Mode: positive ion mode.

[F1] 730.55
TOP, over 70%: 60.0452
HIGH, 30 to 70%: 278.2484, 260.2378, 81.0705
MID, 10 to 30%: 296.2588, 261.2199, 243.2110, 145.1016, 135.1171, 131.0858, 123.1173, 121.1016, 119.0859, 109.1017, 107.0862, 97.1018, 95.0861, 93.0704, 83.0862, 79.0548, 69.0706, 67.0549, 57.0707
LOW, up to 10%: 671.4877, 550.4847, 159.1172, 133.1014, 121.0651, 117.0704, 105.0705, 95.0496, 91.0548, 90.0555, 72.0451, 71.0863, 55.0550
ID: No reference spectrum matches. Formula: undetermined. Low-mass fragments fit 159.1172 C12H15+, 145.1016 C11H13+, 135.1171 C10H15+, 133.1014 C10H13+, 131.0858 C10H11+, 123.1173 C9H15+, 121.1016 C9H13+, 119.0859 C9H11+, 117.0704 C9H9+, 109.1017 C8H13+, 107.0862 C8H11+, 105.0705 C8H9+, 97.1018 C7H13+, 95.0861 C7H11+, 95.0496 C6H7O+, 93.0704 C7H9+, 91.0548 C7H7+, 90.0555 C3H8NO2+, 83.0862 C6H11+, 81.0705 C6H9+, 79.0548 C6H7+, 72.0451 C3H6NO+, 71.0863 C5H11+, 69.0706 C5H9+, 67.0549 C5H7+, 60.0452 C2H6NO+, 57.0707 C4H9+, 55.0550 C4H7+. tR 8.4 min.

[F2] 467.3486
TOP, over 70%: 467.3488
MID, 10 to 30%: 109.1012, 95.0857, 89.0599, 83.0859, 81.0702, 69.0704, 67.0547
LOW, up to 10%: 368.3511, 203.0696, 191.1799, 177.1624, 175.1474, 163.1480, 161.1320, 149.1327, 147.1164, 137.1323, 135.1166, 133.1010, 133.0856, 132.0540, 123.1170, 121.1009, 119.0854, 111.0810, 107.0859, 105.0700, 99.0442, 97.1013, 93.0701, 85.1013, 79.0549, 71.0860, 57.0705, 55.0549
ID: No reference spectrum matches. Formula: undetermined. Low-mass fragments fit 163.1480 C12H19+, 161.1320 C12H17+, 149.1327 C11H17+, 147.1164 C11H15+, 137.1323 C10H17+, 135.1166 C10H15+, 133.1010 C10H13+, 123.1170 C9H15+, 121.1009 C9H13+, 119.0854 C9H11+, 111.0810 C7H11O+, 109.1012 C8H13+, 107.0859 C8H11+, 105.0700 C8H9+, 97.1013 C7H13+, 95.0857 C7H11+, 93.0701 C7H9+, 89.0599 C4H9O2+, 85.1013 C6H13+, 83.0859 C6H11+, 81.0702 C6H9+, 79.0549 C6H7+, 71.0860 C5H11+, 69.0704 C5H9+, 67.0547 C5H7+, 57.0705 C4H9+, 55.0549 C4H7+. tR 8.5 min.

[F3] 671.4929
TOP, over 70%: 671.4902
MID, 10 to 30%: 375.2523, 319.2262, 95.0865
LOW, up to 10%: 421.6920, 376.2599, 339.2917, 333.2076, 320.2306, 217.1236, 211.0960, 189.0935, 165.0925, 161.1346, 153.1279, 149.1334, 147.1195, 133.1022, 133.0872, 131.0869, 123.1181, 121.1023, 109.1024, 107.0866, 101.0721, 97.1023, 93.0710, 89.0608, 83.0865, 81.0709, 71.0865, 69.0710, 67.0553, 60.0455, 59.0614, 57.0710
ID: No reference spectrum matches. Formula: undetermined. Low-mass fragments fit 153.1279 C10H17O+, 149.1334 C11H17+, 133.1022 C10H13+, 133.0872 C6H13O3+, 121.1023 C9H13+, 107.0866 C8H11+, 101.0721 C4H9N2O+, 97.1023 C7H13+, 95.0865 C7H11+, 93.0710 C7H9+, 89.0608 C4H9O2+, 83.0865 C6H11+, 81.0709 C6H9+, 71.0865 C5H11+, 67.0553 C5H7+, 60.0455 C2H6NO+, 59.0614 C2H7N2+, 57.0710 C4H9+. tR 8.6 min.

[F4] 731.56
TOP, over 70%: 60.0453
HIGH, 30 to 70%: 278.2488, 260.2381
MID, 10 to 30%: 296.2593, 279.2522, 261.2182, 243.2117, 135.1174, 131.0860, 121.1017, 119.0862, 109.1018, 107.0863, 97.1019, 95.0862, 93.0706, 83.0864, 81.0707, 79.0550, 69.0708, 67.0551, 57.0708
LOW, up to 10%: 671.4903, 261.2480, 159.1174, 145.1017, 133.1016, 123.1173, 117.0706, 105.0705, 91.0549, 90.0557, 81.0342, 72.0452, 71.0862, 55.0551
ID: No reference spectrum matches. Formula: undetermined. Low-mass fragments fit 159.1174 C12H15+, 145.1017 C11H13+, 135.1174 C10H15+, 133.1016 C10H13+, 131.0860 C10H11+, 123.1173 C9H15+, 121.1017 C9H13+, 119.0862 C9H11+, 117.0706 C9H9+, 109.1018 C8H13+, 107.0863 C8H11+, 105.0705 C8H9+, 97.1019 C7H13+, 95.0862 C7H11+, 93.0706 C7H9+, 91.0549 C7H7+, 90.0557 C3H8NO2+, 83.0864 C6H11+, 81.0707 C6H9+, 81.0342 C5H5O+, 79.0550 C6H7+, 72.0452 C3H6NO+, 71.0862 C5H11+, 69.0708 C5H9+, 67.0551 C5H7+, 60.0453 C2H6NO+, 57.0708 C4H9+, 55.0551 C4H7+. tR 8.4 min.

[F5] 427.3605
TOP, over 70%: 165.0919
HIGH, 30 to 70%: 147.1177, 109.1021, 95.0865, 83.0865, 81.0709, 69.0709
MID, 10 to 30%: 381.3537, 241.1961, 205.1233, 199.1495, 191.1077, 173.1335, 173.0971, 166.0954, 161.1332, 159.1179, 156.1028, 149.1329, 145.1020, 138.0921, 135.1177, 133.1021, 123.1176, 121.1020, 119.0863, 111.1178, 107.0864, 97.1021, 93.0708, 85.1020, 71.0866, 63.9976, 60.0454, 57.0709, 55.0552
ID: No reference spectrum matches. Formula: undetermined. Low-mass fragments fit 173.1335 C13H17+, 161.1332 C12H17+, 159.1179 C12H15+, 156.1028 C8H14NO2+, 149.1329 C11H17+, 147.1177 C11H15+, 145.1020 C11H13+, 138.0921 C8H12NO+, 135.1177 C10H15+, 133.1021 C10H13+, 123.1176 C9H15+, 121.1020 C9H13+, 119.0863 C9H11+, 111.1178 C8H15+, 109.1021 C8H13+, 107.0864 C8H11+, 97.1021 C7H13+, 95.0865 C7H11+, 93.0708 C7H9+, 85.1020 C6H13+, 83.0865 C6H11+, 81.0709 C6H9+, 71.0866 C5H11+, 69.0709 C5H9+, 60.0454 C2H6NO+, 57.0709 C4H9+, 55.0552 C4H7+. tR 8.4 min.

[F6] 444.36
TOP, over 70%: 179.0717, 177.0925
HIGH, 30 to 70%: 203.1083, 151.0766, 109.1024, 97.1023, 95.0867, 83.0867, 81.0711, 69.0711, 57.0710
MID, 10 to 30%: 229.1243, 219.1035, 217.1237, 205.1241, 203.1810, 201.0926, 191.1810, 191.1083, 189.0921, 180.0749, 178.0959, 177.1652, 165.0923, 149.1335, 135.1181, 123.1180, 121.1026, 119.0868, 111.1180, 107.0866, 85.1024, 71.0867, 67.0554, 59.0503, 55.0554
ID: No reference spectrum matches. Formula: undetermined. Low-mass fragments fit 165.0923 C10H13O2+, 151.0766 C9H11O2+, 149.1335 C11H17+, 123.1180 C9H15+, 109.1024 C8H13+, 107.0866 C8H11+, 97.1023 C7H13+. tR 8.6 min.

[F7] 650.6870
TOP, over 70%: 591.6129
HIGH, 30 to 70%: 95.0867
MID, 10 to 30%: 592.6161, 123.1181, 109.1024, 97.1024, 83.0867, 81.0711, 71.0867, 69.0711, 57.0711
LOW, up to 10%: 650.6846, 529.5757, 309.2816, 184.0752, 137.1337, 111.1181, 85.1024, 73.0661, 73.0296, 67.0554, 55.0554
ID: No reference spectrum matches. Formula: undetermined. Low-mass fragments fit 137.1337 C10H17+, 109.1024 C8H13+. tR 8.5 min.

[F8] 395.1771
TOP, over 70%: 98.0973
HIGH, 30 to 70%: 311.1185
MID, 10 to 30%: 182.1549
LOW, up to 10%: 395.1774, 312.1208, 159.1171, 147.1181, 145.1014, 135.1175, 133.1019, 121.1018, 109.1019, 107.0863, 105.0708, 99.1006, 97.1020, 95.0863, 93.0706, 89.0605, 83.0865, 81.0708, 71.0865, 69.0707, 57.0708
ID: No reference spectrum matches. Formula: undetermined. Low-mass fragments fit 98.0973 C6H12N+, 95.0863 C7H11+, 81.0708 C6H9+, 69.0707 C5H9+, 57.0708 C4H9+. tR 8.5 min.

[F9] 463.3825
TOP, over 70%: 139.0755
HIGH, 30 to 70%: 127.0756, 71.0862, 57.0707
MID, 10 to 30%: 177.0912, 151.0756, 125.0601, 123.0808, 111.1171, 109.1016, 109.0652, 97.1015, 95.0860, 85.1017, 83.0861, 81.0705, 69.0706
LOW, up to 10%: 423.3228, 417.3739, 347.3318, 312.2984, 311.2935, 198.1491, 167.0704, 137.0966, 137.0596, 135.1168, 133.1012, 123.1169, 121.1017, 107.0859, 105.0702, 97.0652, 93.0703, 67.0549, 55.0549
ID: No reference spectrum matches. Formula: undetermined. Low-mass fragments fit 137.0966 C9H13O+, 135.1168 C10H15+, 133.1012 C10H13+, 123.0808 C8H11O+, 121.1017 C9H13+, 111.1171 C8H15+, 109.1016 C8H13+, 109.0652 C7H9O+, 105.0702 C8H9+, 97.1015 C7H13+, 97.0652 C6H9O+, 95.0860 C7H11+, 93.0703 C7H9+, 85.1017 C6H13+, 83.0861 C6H11+, 81.0705 C6H9+, 71.0862 C5H11+, 69.0706 C5H9+, 57.0707 C4H9+, 55.0549 C4H7+. tR 8.5 min.

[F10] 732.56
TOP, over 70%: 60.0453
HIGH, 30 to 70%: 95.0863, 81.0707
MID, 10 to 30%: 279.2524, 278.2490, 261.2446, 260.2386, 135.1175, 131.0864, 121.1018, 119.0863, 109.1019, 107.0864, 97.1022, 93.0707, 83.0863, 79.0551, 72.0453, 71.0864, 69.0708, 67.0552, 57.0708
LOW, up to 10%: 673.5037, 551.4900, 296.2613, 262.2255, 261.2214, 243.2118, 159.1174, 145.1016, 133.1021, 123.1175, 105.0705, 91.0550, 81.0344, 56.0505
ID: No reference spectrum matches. Formula: undetermined. Low-mass fragments fit 159.1174 C12H15+, 145.1016 C11H13+, 135.1175 C10H15+, 133.1021 C10H13+, 131.0864 C10H11+, 123.1175 C9H15+, 121.1018 C9H13+, 119.0863 C9H11+, 109.1019 C8H13+, 107.0864 C8H11+, 105.0705 C8H9+, 97.1022 C7H13+, 95.0863 C7H11+, 93.0707 C7H9+, 91.0550 C7H7+, 83.0863 C6H11+, 81.0707 C6H9+, 81.0344 C5H5O+, 79.0551 C6H7+, 72.0453 C3H6NO+, 71.0864 C5H11+, 69.0708 C5H9+, 67.0552 C5H7+, 60.0453 C2H6NO+, 57.0708 C4H9+, 56.0505 C3H6N+. tR 8.4 min.

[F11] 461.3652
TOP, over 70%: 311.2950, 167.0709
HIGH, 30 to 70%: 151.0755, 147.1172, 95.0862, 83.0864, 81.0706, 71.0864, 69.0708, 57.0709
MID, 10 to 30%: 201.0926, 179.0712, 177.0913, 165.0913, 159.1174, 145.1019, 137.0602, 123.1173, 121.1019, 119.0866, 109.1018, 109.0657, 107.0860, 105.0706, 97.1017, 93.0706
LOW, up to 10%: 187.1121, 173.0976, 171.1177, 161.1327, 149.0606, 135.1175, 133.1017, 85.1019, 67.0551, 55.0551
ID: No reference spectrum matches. Formula: undetermined. Low-mass fragments fit 171.1177 C13H15+, 161.1327 C12H17+, 159.1174 C12H15+, 147.1172 C11H15+, 145.1019 C11H13+, 135.1175 C10H15+, 133.1017 C10H13+, 123.1173 C9H15+, 121.1019 C9H13+, 119.0866 C9H11+, 109.1018 C8H13+, 109.0657 C7H9O+, 107.0860 C8H11+, 105.0706 C8H9+, 97.1017 C7H13+, 95.0862 C7H11+, 93.0706 C7H9+, 85.1019 C6H13+, 83.0864 C6H11+, 81.0706 C6H9+, 71.0864 C5H11+, 69.0708 C5H9+, 67.0551 C5H7+, 57.0709 C4H9+, 55.0551 C4H7+. tR 8.6 min.

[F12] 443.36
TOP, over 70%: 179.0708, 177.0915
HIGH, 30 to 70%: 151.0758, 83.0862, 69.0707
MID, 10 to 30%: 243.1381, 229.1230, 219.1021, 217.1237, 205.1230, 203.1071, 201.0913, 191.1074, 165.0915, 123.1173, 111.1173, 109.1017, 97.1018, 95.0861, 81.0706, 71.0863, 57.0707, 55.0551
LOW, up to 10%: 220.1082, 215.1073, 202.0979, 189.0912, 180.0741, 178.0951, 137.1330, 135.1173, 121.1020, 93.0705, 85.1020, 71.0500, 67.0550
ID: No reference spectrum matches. Formula: undetermined. Low-mass fragments fit 137.1330 C10H17+, 123.1173 C9H15+, 121.1020 C9H13+, 111.1173 C8H15+, 109.1017 C8H13+, 97.1018 C7H13+, 95.0861 C7H11+, 85.1020 C6H13+, 83.0862 C6H11+, 81.0706 C6H9+, 71.0863 C5H11+, 69.0707 C5H9+, 67.0550 C5H7+, 57.0707 C4H9+, 55.0551 C4H7+. tR 8.5 min.

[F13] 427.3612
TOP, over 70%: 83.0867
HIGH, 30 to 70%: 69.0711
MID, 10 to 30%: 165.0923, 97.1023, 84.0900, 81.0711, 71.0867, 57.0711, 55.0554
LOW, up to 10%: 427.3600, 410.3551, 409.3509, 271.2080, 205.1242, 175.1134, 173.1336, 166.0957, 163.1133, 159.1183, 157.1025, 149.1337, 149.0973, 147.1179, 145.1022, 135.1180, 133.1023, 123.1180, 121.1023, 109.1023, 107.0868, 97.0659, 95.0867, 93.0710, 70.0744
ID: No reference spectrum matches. Formula: undetermined. Low-mass fragments fit 165.0923 C10H13O2+, 109.1023 C8H13+, 97.1023 C7H13+, 95.0867 C7H11+. tR 8.6 min.

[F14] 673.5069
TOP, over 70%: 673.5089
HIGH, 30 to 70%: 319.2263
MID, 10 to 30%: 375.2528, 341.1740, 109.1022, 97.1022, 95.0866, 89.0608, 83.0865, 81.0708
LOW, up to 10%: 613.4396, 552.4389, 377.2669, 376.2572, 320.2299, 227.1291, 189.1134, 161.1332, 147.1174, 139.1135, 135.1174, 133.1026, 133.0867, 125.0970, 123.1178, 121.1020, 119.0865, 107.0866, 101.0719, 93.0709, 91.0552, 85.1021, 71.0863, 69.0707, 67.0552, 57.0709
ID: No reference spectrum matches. Formula: undetermined. Low-mass fragments fit 161.1332 C12H17+, 147.1174 C11H15+, 135.1174 C10H15+, 133.0867 C6H13O3+, 125.0970 C8H13O+, 123.1178 C9H15+, 121.1020 C9H13+, 119.0865 C9H11+, 109.1022 C8H13+, 107.0866 C8H11+, 101.0719 C4H9N2O+, 97.1022 C7H13+, 95.0866 C7H11+, 93.0709 C7H9+, 91.0552 C7H7+, 89.0608 C4H9O2+, 85.1021 C6H13+, 83.0865 C6H11+, 81.0708 C6H9+, 71.0863 C5H11+, 69.0707 C5H9+, 67.0552 C5H7+, 57.0709 C4H9+. tR 8.5 min.

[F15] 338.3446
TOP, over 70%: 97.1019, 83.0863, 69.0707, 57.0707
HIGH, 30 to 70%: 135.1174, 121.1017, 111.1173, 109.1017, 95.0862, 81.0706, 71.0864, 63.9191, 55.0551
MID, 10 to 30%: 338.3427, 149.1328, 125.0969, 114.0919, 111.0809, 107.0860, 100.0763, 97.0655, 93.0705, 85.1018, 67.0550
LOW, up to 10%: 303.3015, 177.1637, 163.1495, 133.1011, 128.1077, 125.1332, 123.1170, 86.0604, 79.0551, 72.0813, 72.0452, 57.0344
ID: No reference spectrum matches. Formula: undetermined. Low-mass fragments fit 135.1174 C10H15+, 133.1011 C10H13+, 128.1077 C7H14NO+, 125.1332 C9H17+, 125.0969 C8H13O+, 123.1170 C9H15+, 121.1017 C9H13+, 114.0919 C6H12NO+, 111.1173 C8H15+, 111.0809 C7H11O+, 109.1017 C8H13+, 107.0860 C8H11+, 100.0763 C5H10NO+, 97.1019 C7H13+, 97.0655 C6H9O+, 95.0862 C7H11+, 93.0705 C7H9+, 85.1018 C6H13+, 83.0863 C6H11+, 81.0706 C6H9+, 79.0551 C6H7+, 72.0452 C3H6NO+, 71.0864 C5H11+, 69.0707 C5H9+, 67.0550 C5H7+, 57.0707 C4H9+, 57.0344 C3H5O+, 55.0551 C4H7+. tR 8.5 min.

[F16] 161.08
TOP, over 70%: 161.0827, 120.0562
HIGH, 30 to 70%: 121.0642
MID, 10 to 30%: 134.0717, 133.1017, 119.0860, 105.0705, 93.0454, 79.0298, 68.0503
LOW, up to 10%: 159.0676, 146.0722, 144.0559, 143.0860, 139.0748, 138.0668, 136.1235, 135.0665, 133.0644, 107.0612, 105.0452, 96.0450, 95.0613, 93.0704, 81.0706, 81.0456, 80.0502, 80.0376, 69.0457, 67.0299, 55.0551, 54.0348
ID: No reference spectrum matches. Formula: undetermined. Low-mass fragments fit 81.0706 C6H9+, 68.0503 C4H6N+. tR 8.6 min.

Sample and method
Species: Euphorbiaceae
Acquired on: Q-Exactive Plus
Preparation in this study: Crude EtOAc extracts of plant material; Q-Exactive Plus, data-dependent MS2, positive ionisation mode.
This injection: setting: New Caledonia; material: plant crude extract; extract: ethyl acetate; method: Q-Exactive Plus, ddMS2, positive mode
Project: New Caledonian Euphorbiaceae part1
Tags: euphorbiaceae, new-caledonia
MassIVE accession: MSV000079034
